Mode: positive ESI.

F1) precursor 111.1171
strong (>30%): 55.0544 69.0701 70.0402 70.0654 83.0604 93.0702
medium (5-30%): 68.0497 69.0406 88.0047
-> Mass differences fit C3H6 to 69.0701, C4H8 to 55.0544. Low-mass fragments fit 69.0701 C5H9+, 55.0544 C4H7+. Formula: undetermined. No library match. The spectrum may be mixed. Retention time: 12.0 min. Collision energy 40.

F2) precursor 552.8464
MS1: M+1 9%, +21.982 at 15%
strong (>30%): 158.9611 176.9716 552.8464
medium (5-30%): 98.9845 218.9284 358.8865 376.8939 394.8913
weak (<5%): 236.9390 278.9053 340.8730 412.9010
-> Reads as inorganic or metal-containing ion. Retention time: 12.0 min. Collision energy 40.

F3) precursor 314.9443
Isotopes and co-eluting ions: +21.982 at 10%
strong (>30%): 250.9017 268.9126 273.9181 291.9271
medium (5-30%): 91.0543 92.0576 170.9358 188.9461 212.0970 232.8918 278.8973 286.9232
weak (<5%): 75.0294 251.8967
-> Reads as inorganic or metal-containing ion. Retention time: 12.0 min. Collision energy 40.

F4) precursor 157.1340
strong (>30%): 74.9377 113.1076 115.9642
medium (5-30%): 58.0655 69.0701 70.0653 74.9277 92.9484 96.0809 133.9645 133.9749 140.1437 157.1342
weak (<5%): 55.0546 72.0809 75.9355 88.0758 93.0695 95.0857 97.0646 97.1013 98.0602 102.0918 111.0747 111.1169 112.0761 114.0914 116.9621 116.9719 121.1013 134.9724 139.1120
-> C8H17N2O+; most likely C8H16N2O as [M+H]+. No structure assigned. Much of the strong signal is not assigned to this ion. The spectrum may be mixed. Retention time: 12.0 min. Collision energy 40.

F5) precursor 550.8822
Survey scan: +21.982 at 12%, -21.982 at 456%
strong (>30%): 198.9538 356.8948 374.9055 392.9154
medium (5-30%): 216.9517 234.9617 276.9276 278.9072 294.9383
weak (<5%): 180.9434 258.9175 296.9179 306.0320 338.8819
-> Reads as inorganic or metal-containing ion. Retention time: 12.0 min. Collision energy 40.

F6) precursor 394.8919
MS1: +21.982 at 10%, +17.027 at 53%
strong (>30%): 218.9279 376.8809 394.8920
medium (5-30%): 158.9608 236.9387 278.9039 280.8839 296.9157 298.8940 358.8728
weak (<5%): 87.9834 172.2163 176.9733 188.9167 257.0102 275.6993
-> Reads as inorganic or metal-containing ion. Retention time: 12.0 min. Collision energy 40.

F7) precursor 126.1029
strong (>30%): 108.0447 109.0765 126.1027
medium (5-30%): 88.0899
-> C6H12N3+; most likely C6H11N3 as [M+H]+. No structure assigned. The spectrum may be mixed. Retention time: 12.0 min. Collision energy 40.
Assigned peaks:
126.1027 = C6H12N3+ (precursor)
109.0765 = C6H9N2+ (NH3 lost)
Ranked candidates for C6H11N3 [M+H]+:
1-Methylhistamine, Cn1cnc(CCN)c1 36%
4-Methylhistamine, Cc1[nH]cnc1CCN 13%
not listed 51%

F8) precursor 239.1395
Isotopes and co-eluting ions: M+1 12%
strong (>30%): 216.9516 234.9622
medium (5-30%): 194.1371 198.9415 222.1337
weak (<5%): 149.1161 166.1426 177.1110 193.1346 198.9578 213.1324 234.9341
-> Ion formula C12H19N2O3+; adduct and structure open. Another ion of the same compound would help confirm this. Much of the strong signal is not assigned to this ion. Retention time: 12.0 min. Collision energy 40.

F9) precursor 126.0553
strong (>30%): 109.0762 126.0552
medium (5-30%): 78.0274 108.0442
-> Tentative composition C6H8NO2+. The spectrum may be mixed. Retention time: 12.0 min. Collision energy 40.

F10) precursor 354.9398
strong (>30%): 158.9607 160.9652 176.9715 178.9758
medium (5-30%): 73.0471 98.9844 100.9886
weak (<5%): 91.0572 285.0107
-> Reads as inorganic or metal-containing ion. Retention time: 12.0 min. Collision energy 40.

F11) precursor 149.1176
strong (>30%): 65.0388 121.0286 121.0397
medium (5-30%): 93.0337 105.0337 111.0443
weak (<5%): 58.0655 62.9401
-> Tentative composition C7H17O3+. The spectrum may be mixed. Retention time: 12.0 min. Collision energy 40.

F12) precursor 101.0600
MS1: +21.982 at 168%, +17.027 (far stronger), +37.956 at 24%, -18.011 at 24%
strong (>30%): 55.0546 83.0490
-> C5H9O2+; most likely C5H8O2 as [M+H]+. No structure assigned. Class: Lactones. A better scan would help confirm this. Retention time: 12.0 min. Collision energy 40.
Assigned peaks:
83.0490 = C5H7O+ (H2O lost)
55.0546 = C4H7+ (CH2O2 lost)
Ranked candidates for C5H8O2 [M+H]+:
5-valerolactone, O=C1CCCCO1 43%
Gamma-Valerolactone, CC1CCC(=O)O1 9%
1-(1-hydroxycyclopropyl)ethanone, CC(=O)C1(O)CC1 4%
not listed 44%

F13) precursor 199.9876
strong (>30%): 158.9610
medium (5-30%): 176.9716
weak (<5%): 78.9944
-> Tentative composition C3H8NO5P2+. Retention time: 12.0 min. Collision energy 40.
Assigned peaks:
158.9610 = CH5O5P2+ (C2H3N lost)

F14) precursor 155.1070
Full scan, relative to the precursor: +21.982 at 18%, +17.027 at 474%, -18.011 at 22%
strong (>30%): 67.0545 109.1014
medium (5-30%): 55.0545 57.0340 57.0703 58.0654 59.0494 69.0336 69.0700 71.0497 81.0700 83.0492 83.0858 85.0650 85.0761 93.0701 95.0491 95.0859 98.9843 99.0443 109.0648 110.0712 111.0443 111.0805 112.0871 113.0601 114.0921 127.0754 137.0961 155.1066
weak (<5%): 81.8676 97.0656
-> C9H15O2+; most likely C9H14O2 as [M+H]+. No structure assigned. Retention time: 12.0 min. Collision energy 40.
Assigned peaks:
155.1066 = C9H15O2+ (precursor)
137.0961 = C9H13O+ (H2O lost)
127.0754 = C7H11O2+ (C2H4 lost)
113.0601 = C6H9O2+ (C3H6 lost)
111.0805 = C7H11O+ (C2H4O lost)
111.0443 = C6H7O2+ (C3H8 lost)
109.1014 = C8H13+ (CH2O2 lost)
109.0648 = C7H9O+ (C2H6O lost)
99.0443 = C5H7O2+ (C4H8 lost)
97.0656 = C6H9O+ (C3H6O lost)
95.0859 = C7H11+ (C2H4O2 lost)
95.0491 = C6H7O+ (C3H8O lost)
93.0701 = C7H9+ (C2H6O2 lost)
85.0650 = C5H9O+ (C4H6O lost)
83.0858 = C6H11+ (C3H4O2 lost)
83.0492 = C5H7O+ (C4H8O lost)
81.0700 = C6H9+ (C3H6O2 lost)
71.0497 = C4H7O+ (C5H8O lost)
69.0700 = C5H9+ (C4H6O2 lost)
69.0336 = C4H5O+ (C5H10O lost)
67.0545 = C5H7+ (C4H8O2 lost)
59.0494 = C3H7O+ (C6H8O lost)
57.0703 = C4H9+ (C5H6O2 lost)
57.0340 = C3H5O+ (C6H10O lost)
55.0545 = C4H7+ (C5H8O2 lost)

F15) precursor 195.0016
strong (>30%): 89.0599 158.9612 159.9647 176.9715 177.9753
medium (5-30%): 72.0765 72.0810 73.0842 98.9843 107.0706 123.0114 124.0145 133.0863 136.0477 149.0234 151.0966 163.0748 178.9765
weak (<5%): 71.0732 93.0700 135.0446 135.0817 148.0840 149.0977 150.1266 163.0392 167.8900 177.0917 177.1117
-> Ion formula CH10NO6P2+; adduct and structure open. What was isolated is the M+1 isotope of that ion. The spectrum may be mixed. Retention time: 12.0 min. Collision energy 40.

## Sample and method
Instrument: Thermo Q Exactive HF-X Orbitrap
Preparation in this study: Serum extracted with 10 volumes ice-cold 80% methanol with 13C6-hippuric acid internal standard; HILIC (SeQuant ZIC-pHILIC) LC-MS on Q Exactive HF-X, full MS with polarity switching; pooled QC with data-dependent MS/MS.
Sample: method: positive ion data-dependent MS/MS; run type: pooled QC; chromatography: HILIC; SeQuant ZIC- pHILIC (150 x 2.1mm,5um); material: Blood (serum)
Dataset: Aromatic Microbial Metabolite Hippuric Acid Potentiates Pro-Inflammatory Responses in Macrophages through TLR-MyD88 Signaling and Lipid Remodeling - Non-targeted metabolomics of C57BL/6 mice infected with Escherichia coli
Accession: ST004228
